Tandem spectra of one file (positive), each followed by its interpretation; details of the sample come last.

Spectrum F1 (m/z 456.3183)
389.253: I = 1.00 C20H37O7+ loss of CH9NO2 / 131.075: I = 0.12 / 351.188: I = 0.08 / 369.197: I = 0.06 / 454.331: I = 0.03 /
103.081: I = 0.03 / 349.170: I = 0.03
Annotation: Likely formula C21H42O9 ([M+NH4]+, ion C21H46NO9+). A better scan would help confirm this. It comes off at 291 s.

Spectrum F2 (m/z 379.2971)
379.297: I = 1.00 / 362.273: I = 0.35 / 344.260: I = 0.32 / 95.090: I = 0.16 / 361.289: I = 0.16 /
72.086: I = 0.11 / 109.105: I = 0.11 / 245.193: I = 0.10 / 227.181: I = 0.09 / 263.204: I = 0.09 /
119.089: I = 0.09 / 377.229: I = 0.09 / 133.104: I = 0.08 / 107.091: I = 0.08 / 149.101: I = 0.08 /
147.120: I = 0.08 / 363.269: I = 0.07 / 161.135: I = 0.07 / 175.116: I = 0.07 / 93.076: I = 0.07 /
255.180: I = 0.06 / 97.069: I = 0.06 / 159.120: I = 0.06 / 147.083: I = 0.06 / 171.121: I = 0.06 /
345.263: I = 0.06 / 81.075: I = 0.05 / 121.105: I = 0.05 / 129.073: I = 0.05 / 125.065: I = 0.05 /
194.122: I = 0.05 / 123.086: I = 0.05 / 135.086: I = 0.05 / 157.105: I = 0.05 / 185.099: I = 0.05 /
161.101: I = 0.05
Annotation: Ion formula C22H39N2O3+; adduct and structure open. It comes off at 296 s.

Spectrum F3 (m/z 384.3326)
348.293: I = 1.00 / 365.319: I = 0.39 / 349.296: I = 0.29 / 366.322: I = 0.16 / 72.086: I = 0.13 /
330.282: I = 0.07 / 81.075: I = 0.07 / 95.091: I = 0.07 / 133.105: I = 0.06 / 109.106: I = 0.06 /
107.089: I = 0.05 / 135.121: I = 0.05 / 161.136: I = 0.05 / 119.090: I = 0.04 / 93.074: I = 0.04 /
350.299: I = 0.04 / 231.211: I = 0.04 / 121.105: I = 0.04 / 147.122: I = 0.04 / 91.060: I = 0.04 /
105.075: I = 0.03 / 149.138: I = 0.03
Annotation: No formula scored well. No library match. It comes off at 304 s.

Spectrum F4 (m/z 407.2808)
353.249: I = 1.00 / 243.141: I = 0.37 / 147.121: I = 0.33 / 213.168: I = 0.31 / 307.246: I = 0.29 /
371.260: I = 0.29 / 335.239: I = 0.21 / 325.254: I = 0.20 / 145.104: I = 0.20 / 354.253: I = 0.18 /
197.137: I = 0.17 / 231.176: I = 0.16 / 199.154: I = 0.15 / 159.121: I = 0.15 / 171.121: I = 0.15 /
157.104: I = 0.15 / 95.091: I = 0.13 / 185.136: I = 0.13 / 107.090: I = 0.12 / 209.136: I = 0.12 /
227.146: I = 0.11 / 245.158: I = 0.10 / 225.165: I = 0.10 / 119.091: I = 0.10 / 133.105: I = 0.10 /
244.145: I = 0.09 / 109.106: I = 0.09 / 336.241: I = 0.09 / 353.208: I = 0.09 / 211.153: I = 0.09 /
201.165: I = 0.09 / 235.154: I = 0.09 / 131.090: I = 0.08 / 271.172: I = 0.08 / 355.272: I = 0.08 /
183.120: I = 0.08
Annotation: Ion formula C24H39O5+; adduct and structure open. A better scan would help confirm this. Much of the strong signal is not assigned to this ion. It comes off at 306 s.

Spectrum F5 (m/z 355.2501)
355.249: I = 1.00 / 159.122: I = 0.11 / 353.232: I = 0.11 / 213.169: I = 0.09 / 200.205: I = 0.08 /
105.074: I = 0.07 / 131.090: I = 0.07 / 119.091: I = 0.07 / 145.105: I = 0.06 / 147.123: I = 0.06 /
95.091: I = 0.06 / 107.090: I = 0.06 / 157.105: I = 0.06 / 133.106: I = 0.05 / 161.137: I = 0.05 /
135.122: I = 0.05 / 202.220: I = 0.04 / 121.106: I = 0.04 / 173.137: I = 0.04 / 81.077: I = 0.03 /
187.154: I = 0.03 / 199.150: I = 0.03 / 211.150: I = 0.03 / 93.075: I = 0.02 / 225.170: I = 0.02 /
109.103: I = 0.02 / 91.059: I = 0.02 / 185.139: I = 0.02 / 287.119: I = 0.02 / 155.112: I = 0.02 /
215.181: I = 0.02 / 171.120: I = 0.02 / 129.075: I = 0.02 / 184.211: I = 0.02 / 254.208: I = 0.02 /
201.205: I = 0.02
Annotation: Best ion formula, uncertain: C20H35O5+. It comes off at 290 s.

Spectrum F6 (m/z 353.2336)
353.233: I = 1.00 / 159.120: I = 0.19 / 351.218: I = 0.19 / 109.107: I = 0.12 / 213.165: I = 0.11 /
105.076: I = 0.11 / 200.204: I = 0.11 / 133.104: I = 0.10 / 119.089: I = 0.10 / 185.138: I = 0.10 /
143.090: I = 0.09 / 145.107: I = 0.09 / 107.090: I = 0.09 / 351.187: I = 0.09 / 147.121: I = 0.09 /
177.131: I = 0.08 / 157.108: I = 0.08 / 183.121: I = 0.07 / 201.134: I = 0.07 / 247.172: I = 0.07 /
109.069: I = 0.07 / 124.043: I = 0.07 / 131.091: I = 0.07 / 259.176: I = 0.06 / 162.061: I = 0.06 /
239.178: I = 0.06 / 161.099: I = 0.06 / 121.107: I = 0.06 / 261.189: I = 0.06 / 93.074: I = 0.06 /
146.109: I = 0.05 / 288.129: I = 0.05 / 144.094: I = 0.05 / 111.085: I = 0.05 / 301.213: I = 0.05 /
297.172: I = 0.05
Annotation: Best ion formula, uncertain: C20H33O5+. It comes off at 294 s.

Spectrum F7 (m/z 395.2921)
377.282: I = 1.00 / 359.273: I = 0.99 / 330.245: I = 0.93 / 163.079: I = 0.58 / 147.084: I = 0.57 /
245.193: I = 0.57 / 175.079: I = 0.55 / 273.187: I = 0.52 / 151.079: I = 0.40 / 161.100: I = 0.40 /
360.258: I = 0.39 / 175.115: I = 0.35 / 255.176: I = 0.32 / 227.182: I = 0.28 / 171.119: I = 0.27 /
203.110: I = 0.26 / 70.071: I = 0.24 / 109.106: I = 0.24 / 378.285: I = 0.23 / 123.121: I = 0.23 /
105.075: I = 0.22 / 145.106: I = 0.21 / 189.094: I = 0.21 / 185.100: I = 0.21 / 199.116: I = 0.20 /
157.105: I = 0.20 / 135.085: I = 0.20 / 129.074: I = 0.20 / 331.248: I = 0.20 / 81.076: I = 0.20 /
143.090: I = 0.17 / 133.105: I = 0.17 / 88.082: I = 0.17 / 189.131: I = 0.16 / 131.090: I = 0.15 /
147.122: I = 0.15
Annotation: Ion formula C22H39N2O4+; adduct and structure open. A better scan would help confirm this. Much of the strong signal is not assigned to this ion. It comes off at 295 s.

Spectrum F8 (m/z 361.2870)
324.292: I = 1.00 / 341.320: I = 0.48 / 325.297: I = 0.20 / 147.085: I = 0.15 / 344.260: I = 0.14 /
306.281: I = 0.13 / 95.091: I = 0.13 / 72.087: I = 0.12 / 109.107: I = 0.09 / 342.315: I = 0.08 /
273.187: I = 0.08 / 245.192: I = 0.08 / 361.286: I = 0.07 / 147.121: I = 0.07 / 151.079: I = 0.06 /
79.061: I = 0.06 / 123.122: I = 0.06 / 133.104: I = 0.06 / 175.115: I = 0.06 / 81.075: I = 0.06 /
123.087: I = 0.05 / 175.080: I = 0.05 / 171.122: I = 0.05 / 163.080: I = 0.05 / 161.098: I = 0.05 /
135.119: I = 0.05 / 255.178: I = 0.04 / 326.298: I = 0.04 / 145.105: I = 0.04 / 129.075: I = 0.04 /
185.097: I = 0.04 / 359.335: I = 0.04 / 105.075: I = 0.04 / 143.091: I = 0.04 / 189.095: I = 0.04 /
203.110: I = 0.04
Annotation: Ion formula C22H37N2O2+; adduct and structure open. A better scan would help confirm this. Much of the strong signal is not assigned to this ion. It comes off at 306 s.

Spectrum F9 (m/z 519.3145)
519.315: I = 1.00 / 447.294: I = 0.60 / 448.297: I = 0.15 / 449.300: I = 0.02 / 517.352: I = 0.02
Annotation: Likely formula C24H48O10 ([M+Na]+, ion C24H48NaO10+). Class: Carboxylic acids and derivatives. It comes off at 307 s.
Structure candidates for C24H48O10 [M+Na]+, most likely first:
  22% CC(O)COC(C)COC(C)COC(C)COC(C)COC(C)COC(C)COCCC(=O)O
  4% CC(O)COC(C)COC(C)COC(C)COC(C)COC(C)COC(C)COC(C)C(=O)O (in silico)
  3% CCCCCCCOCCOCCOCCOCCOCCOCCOCCOCCC(=O)O
  3% CC(CO)OCC(C)OCC(C)OCC(C)OCC(C)OCC(C)OCC(C)OCCC(=O)O (in silico)
  68% not listed

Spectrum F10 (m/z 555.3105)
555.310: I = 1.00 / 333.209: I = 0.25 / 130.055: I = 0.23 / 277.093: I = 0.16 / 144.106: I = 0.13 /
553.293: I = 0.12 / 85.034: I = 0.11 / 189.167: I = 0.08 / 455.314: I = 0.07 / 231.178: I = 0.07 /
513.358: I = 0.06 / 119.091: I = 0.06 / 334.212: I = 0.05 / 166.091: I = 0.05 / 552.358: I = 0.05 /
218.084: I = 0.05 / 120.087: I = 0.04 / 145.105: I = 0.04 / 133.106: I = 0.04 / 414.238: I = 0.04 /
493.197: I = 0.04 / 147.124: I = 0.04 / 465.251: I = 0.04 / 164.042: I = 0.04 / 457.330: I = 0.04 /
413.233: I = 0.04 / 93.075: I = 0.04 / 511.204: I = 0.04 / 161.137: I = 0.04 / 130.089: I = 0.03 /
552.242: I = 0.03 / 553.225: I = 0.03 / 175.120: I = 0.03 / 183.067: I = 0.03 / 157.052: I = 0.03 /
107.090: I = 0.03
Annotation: Mass differences fit H3PO4 to 457.330. Fragments with one fitting formula: 147.124 C5H15N4O+. No formula scored well. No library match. It comes off at 317 s.

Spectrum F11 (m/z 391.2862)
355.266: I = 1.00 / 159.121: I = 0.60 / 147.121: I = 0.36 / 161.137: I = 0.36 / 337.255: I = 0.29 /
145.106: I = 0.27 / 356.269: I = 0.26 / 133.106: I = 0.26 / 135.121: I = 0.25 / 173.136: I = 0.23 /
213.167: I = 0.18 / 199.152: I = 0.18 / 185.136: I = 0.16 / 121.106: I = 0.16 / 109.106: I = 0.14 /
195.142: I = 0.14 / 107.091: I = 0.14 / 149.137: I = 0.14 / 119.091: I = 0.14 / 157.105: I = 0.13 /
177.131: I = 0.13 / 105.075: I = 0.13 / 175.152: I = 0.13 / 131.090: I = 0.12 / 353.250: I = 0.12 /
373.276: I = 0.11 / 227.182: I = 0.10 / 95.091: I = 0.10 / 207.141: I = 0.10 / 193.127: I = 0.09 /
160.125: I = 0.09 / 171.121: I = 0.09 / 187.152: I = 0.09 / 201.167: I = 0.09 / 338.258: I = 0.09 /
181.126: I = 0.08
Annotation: Ion formula C24H39O4+; adduct and structure open. A better scan would help confirm this. Much of the strong signal is not assigned to this ion. It comes off at 301 s.

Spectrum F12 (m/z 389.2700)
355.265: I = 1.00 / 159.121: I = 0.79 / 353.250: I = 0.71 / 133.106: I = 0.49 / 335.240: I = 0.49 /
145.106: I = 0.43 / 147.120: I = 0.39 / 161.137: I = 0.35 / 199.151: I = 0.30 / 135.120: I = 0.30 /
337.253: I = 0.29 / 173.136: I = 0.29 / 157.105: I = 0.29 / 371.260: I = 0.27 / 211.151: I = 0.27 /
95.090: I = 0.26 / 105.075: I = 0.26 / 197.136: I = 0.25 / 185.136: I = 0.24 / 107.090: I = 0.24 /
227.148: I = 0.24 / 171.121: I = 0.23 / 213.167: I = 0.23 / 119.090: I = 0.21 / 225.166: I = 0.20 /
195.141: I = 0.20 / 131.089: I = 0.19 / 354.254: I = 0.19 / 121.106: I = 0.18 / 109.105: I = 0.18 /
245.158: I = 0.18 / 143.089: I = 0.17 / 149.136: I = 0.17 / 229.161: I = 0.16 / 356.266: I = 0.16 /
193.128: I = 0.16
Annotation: Ion formula C24H37O4+; adduct and structure open. Much of the strong signal is not assigned to this ion. It comes off at 305 s.

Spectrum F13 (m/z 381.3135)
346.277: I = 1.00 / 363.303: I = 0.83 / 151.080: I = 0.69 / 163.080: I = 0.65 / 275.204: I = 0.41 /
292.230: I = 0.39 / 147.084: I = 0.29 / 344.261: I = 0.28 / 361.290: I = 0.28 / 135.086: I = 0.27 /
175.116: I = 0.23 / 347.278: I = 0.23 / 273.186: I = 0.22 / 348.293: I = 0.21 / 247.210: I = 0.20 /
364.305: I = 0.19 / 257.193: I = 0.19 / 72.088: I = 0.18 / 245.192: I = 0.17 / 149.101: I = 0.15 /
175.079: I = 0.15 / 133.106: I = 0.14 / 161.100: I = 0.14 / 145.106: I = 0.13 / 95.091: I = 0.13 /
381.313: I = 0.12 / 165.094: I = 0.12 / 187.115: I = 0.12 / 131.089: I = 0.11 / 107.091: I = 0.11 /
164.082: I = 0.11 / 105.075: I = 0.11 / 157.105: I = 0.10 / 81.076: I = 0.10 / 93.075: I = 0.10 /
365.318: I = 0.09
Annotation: Best ion formula, uncertain: C22H41N2O3+. A better scan would help confirm this. Much of the strong signal is not assigned to this ion. It comes off at 315 s.

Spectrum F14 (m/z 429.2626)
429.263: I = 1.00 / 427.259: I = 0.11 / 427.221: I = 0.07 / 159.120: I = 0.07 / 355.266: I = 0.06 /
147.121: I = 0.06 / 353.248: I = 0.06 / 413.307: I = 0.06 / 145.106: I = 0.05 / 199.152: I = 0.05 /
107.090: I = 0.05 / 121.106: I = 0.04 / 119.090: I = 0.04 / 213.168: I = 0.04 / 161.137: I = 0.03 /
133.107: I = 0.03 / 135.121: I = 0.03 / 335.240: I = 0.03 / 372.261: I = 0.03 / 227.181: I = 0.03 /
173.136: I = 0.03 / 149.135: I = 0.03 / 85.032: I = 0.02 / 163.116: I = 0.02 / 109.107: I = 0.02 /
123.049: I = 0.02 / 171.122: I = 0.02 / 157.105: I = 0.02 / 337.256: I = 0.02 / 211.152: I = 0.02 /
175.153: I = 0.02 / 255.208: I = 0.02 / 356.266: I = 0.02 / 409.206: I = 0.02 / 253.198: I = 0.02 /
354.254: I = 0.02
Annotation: Best ion formula, uncertain: C24H38NaO5+. It comes off at 304 s.

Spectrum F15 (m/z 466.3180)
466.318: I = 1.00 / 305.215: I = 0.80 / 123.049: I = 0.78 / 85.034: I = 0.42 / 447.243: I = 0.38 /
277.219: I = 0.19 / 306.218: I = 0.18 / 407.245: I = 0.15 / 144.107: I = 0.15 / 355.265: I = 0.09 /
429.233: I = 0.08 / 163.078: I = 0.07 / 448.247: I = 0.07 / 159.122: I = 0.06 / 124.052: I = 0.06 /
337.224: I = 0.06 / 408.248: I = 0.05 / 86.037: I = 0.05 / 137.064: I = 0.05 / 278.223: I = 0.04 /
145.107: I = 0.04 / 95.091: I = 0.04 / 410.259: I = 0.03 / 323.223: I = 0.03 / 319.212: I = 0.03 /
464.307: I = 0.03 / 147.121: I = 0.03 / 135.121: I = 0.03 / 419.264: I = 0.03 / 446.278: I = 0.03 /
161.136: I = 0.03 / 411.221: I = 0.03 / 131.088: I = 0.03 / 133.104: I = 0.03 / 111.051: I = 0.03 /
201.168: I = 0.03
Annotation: Ion formula C26H44NO6+; adduct and structure open. It comes off at 313 s.

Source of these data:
MS platform: impact
Study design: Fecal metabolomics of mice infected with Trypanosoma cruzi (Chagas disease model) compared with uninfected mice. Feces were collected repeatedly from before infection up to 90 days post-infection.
Method: LC-MS C18 positive ESI, maXis Impact
Run type: pooled QC
Tags: Chagas, fecal, Trypanosoma cruzi
